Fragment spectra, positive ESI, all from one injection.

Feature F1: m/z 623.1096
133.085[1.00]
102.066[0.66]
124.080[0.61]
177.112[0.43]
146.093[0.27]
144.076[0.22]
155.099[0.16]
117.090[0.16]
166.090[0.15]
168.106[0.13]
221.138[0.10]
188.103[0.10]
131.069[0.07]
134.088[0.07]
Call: Composition C32H24NaO12+; not identified further. A better scan would help confirm this. Eluted at 8.0 min.

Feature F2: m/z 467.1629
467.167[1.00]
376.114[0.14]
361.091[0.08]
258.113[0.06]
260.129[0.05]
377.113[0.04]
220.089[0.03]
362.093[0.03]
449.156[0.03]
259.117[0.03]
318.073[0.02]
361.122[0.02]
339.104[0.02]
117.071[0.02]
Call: Losses from the precursor: H2O to 449.156. Tentative formulas, best first: C21H27N2O10+, score 0.47; C22H31N2O5S2+, score 0.14. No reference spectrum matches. Eluted at 9.1 min.

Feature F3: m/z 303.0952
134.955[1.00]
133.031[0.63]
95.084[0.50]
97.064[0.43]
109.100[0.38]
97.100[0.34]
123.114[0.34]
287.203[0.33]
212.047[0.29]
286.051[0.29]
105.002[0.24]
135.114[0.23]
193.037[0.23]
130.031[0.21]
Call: By mass alone: 97.100 C7H13+. Formula: undetermined. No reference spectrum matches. Eluted at 8.9 min.

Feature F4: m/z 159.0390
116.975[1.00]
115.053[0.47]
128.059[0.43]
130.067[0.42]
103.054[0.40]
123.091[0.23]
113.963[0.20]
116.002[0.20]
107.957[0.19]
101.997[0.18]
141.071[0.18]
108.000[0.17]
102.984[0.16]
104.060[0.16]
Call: Formula: undetermined. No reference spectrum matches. Eluted at 4.0 min.

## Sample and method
Species: Photorhabdus or Xenorhabdus
Instrument: impact
Preparation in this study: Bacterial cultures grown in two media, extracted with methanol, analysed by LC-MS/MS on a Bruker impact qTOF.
Material: bacterial culture extract
Method: Bruker impact qTOF LC-MS/MS
Extract: methanol
Study: PhotoXeno Thai screen
MassIVE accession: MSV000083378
